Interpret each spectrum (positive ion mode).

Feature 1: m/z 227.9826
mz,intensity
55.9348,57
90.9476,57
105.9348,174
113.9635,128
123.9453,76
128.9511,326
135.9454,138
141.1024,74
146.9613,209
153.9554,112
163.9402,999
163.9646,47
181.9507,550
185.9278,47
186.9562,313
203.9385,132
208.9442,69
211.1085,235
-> Reads as inorganic or metal-containing ion. Retention 0.2 min.

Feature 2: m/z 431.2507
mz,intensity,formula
70.0655,152,C4H8N+
72.0811,420,C4H10N+
84.0442,48,C4H6NO+
86.0965,999,C5H12N+
96.8709,39,
102.0550,96,C4H8NO2+
116.0703,58,C5H10NO2+
118.0864,67,C5H12NO2+
118.8359,41,
133.8779,45,
187.1069,169,C8H15N2O3+
189.1237,197,C8H17N2O3+
201.1232,87,C9H17N2O3+
203.1399,185,C9H19N2O3+
215.1392,319,C10H19N2O3+
229.1180,246,C10H17N2O4+
243.1337,313,C11H19N2O4+
-> [M+H]+ of C19H34N4O7; a weak lead is CCC(C)C(N)C(=O)NC(C)C(=O)NC(C(=O)NC(CCC(=O)O)C(=O)O)C(C)C or something close to it. Retention 2.1 min.

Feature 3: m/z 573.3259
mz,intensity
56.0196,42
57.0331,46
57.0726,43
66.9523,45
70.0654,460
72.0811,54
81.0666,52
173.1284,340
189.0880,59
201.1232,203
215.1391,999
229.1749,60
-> Small ions: 173.1284 C8H17N2O2+, 72.0811 C4H10N+, 70.0654 C4H8N+. Retention 2.2 min.

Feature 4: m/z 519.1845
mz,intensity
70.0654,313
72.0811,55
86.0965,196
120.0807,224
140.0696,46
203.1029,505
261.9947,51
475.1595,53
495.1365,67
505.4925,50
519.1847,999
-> Small ions: 120.0807 C8H10N+, 86.0965 C5H12N+, 72.0811 C4H10N+, 70.0654 C4H8N+. Retention 2.7 min.

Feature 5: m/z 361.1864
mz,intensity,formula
70.0654,999,C4H8N+
72.0810,178,C4H10N+
85.0396,403,C3H5N2O+
86.0966,779,C5H12N+
116.0707,164,C5H10NO2+
120.0809,415,C8H10N+
132.0808,958,C9H10N+
159.0916,204,C10H11N2+
171.0914,140,C11H11N2+
187.0866,779,C11H11N2O+
199.0866,164,C12H11N2O+
201.1239,366,C9H17N2O3+
213.1236,516,C10H17N2O3+
214.1269,128,
216.1131,848,C12H14N3O+
217.1343,399,C13H17N2O+
244.1077,857,C13H14N3O2+
245.1284,165,C14H17N2O2+
-> Tentative composition C18H25N4O4+. Retention 2.7 min.
Chance of each structure for C18H24N4O4 [M+H]+: CC(C)C(NC(=O)C(Cc1c[nH]c2ccccc12)NC(=O)CN)C(=O)O, p=0.21; CC(C)C(NC(=O)CNC(=O)C(N)Cc1c[nH]c2ccccc12)C(=O)O, p=0.04; none of these, p=0.75

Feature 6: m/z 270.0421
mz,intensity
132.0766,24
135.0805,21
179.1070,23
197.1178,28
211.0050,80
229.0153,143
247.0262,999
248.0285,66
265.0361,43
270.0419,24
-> Reads as metal adduct ion. Retention 2.7 min.

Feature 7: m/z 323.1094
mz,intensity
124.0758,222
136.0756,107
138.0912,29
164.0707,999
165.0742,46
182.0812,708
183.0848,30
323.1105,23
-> Small ions: 136.0756 C8H10NO+. Retention 2.8 min.

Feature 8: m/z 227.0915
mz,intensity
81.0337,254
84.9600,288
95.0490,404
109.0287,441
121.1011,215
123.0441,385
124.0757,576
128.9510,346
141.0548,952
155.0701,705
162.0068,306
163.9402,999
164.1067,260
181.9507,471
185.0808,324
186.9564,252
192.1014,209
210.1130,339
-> Tentative composition C11H15O5+. The call may need more than this one scan. Some main peaks are unassigned, so the spectrum may be mixed. Retention 2.9 min.

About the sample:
Organism or sample type: Mus musculus
MS platform: Q Exactive
Study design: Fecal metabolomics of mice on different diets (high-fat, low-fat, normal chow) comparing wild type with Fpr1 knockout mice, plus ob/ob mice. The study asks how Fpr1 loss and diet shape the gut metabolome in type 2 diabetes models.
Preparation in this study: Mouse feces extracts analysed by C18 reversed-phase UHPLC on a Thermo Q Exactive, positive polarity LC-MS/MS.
This injection: material: feces; medium: high-fat diet; genotype: wild type
Title: SEED - Fpr1
Keywords: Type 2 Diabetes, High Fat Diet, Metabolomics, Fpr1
